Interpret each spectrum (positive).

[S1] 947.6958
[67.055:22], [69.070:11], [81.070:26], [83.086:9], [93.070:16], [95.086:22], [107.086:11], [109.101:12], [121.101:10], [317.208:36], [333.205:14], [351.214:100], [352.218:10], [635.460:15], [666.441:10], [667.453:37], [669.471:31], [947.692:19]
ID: Fragments with one fitting formula: 109.101 C8H13+, 107.086 C8H11+, 95.086 C7H11+, 93.070 C7H9+, 83.086 C6H11+, 81.070 C6H9+, 69.070 C5H9+, 67.055 C5H7+. No formula scored well. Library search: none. Eluted at 624 s.

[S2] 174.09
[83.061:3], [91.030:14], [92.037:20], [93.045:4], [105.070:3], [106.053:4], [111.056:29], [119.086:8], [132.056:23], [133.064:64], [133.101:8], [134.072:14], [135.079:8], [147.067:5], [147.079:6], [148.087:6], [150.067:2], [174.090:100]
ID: Fragments with one fitting formula: 147.067 C7H7N4+, 132.056 C7H6N3+, 119.086 C9H11+. No formula scored well. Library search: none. Eluted at 634 s.

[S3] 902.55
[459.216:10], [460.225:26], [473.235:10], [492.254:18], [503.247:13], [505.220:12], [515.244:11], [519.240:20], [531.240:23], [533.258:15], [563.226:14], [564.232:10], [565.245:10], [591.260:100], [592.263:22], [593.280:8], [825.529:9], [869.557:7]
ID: [M+H]+ of C55H72N4O7; a weak lead is C=Cc1c(C)c2cc3nc(c4c5[nH]c(cc6nc(cc1[nH]2)C(C=O)=C6CC)c(C)c5C(=O)C4(O)C(=O)OC)C(CCC(=O)OCC=C(C)CCCC(C)CCCC(C)CCCC(C)C)C3C or something close to it. The selected precursor is its M+1 isotope peak. Confidence 0.57. Eluted at 631 s.

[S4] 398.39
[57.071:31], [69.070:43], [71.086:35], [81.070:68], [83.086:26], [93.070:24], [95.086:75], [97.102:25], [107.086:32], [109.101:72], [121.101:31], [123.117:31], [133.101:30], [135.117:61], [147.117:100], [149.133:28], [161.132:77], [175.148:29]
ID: Fragments with one fitting formula: 161.132 C12H17+, 149.133 C11H17+, 109.101 C8H13+, 107.086 C8H11+, 97.102 C7H13+, 95.086 C7H11+, 93.070 C7H9+, 83.086 C6H11+, 81.070 C6H9+, 71.086 C5H11+, 69.070 C5H9+, 57.071 C4H9+. No formula scored well. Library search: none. Eluted at 624 s.

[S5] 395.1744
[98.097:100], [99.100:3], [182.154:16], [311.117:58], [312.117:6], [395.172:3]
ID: Fragments with one fitting formula: 98.097 C6H12N+. No formula scored well. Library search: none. Eluted at 629 s.

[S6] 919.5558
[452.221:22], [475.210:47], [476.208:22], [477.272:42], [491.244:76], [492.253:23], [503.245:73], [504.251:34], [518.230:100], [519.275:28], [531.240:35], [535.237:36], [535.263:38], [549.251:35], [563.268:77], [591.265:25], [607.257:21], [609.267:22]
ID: No formula scored well. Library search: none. Eluted at 623 s.

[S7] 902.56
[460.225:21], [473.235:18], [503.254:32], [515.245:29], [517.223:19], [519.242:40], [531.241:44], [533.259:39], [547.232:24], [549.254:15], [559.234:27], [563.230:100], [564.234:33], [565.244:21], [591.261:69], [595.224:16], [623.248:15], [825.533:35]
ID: No formula scored well. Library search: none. Eluted at 634 s.

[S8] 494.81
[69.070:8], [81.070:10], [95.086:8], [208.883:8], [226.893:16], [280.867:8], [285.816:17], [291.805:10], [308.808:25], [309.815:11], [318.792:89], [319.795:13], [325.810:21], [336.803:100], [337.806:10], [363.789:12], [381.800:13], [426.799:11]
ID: Likely inorganic or metal-containing ion. Confidence 0.80. Eluted at 635 s.

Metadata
Organism or sample type: Euphorbiaceae
MS platform: Q-Exactive Plus
Preparation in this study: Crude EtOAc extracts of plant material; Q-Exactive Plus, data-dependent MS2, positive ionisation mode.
Extract: ethyl acetate
Method: Q-Exactive Plus, ddMS2, positive mode
Setting: New Caledonia
Material: plant crude extract
Project: New Caledonian Euphorbiaceae part1
Tags: euphorbiaceae, new-caledonia
